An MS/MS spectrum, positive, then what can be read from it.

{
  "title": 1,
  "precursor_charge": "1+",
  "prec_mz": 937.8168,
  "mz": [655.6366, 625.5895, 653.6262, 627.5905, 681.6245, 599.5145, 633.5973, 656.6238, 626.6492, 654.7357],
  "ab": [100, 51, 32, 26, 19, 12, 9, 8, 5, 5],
  "ann": ["", "", "", "C39H79O5+", "", "", "", "", "", ""]
}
Likely formula C59H110O6 ([M+Na]+, ion C59H110NaO6+). Likely class: Glycerolipids. This scan alone may not settle the call. Elutes at 29.5 min.

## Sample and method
Acquired on: LTQ Velos ETD
Sample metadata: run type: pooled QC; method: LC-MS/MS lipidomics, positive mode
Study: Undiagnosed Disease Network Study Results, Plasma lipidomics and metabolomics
